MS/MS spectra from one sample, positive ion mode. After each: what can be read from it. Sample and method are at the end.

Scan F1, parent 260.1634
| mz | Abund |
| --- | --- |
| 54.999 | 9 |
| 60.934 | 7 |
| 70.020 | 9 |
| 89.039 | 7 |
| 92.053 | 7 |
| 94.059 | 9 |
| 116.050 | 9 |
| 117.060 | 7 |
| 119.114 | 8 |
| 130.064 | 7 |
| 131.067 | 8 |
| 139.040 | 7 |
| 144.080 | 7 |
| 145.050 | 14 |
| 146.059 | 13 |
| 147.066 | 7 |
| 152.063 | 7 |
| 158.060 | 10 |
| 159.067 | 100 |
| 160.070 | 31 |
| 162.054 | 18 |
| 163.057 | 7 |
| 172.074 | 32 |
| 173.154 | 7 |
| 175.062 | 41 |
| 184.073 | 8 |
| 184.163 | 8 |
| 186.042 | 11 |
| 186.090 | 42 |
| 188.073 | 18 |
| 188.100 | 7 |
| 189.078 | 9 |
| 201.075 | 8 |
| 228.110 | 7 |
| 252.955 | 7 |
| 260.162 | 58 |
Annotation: C16H22NO2+; most likely C16H21NO2 as [M+H]+. No structure assigned. Class: Quinolines and derivatives. Eluted at 328 s.
Candidates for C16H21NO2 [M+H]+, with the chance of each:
2-(7-hydroxyheptyl)-1H-quinolin-4-one, O=c1cc(CCCCCCCO)[nH]c2ccccc12 10%
not listed 90%
Assigned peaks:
89.039 = C7H5+
116.050 = C8H6N+
130.064 = C9H8N+
144.080 = C10H10N+
146.059 = C9H8NO+
158.060 = C10H8NO+
159.067 = C10H9NO+•
162.054 = C9H8NO2+
172.074 = C11H10NO+
175.062 = C10H9NO2+•
186.090 = C12H12NO+
260.162 = C16H22NO2+ precursor

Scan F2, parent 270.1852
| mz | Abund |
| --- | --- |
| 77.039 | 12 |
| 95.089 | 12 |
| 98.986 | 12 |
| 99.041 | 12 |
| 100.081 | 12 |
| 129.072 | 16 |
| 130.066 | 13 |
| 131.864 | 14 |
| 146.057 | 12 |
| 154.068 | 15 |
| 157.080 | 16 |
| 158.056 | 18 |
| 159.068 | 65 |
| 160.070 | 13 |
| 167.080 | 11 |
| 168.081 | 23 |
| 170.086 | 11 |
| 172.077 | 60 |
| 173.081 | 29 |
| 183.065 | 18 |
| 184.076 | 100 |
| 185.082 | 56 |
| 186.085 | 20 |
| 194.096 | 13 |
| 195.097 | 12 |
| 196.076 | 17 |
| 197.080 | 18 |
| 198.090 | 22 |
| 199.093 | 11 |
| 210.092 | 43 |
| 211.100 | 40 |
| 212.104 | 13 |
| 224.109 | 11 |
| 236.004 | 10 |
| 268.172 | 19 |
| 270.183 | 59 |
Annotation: Tentative formulas, best first: C18H24NO+ (score 0.83, explains 46%). The first would be C18H23NO as [M+H]+. Under C18H24NO+: fragments: 198.090 C13H12NO+, 184.076 C12H10NO+, 172.077 C11H10NO+, 168.081 C12H10N+, 77.039 C6H5+. Eluted at 363 s.

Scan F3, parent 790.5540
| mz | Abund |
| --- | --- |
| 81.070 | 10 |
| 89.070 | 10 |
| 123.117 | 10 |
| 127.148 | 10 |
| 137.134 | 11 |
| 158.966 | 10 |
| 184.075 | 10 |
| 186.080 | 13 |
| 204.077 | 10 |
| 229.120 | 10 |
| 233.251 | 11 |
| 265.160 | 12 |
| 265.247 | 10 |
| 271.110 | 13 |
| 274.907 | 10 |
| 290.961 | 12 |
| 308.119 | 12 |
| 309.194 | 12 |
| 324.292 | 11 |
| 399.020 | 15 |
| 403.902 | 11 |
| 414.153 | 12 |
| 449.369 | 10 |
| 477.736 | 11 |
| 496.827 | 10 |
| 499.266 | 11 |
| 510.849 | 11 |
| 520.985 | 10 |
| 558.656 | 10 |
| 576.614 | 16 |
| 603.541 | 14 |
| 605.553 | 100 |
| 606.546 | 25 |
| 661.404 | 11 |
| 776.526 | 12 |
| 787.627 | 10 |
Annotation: By mass alone: 127.148 C9H19+, 123.117 C9H15+, 89.070 C3H9N2O+, 81.070 C6H9+. Eluted at 403 s.

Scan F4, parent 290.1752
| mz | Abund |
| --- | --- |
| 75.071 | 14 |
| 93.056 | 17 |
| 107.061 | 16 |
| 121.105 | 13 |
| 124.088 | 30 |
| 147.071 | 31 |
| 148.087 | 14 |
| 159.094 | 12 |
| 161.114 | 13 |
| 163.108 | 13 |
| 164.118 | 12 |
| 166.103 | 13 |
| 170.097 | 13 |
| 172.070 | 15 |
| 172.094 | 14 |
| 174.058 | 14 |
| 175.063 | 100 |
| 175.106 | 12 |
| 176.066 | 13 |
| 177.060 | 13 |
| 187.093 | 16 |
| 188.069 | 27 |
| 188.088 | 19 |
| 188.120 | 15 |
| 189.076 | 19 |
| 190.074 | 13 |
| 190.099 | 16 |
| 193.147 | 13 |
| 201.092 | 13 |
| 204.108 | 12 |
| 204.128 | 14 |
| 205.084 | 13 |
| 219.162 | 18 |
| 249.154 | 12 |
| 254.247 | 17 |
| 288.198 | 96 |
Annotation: Tentative composition C17H24NO3+. Some main peaks are unassigned, so the spectrum may be mixed. Eluted at 723 s.

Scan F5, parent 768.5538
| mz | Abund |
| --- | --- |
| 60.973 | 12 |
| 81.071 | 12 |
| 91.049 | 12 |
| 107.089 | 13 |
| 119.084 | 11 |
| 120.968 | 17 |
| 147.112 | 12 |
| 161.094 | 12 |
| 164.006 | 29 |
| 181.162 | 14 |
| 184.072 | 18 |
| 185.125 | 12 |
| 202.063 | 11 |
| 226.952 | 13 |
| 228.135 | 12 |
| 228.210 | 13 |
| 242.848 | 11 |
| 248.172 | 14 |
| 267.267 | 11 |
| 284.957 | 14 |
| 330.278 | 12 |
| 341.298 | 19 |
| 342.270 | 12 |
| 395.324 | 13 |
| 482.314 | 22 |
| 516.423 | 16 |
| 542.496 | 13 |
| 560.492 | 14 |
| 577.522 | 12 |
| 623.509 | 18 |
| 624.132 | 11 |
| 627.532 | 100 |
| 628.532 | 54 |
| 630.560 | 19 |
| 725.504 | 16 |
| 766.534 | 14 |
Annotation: Tentative composition C43H79NO8P+. Class: Glycerophospholipids. Eluted at 788 s.
Assigned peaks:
120.968 = C2H2O4P+
184.072 = C5H15NO4P+
228.135 = C8H23NO4P+
267.267 = C18H35O+
330.278 = C22H36NO+
627.532 = C41H71O4+
628.532 = C40H70NO4+

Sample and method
Source: Pseudomonas aeruginosa
Instrument: maXis
Run details: strain: PACF09; treatment: no bicarbonate (control)
Data set: Bicarbonate and Pseudomonas 3D
Repository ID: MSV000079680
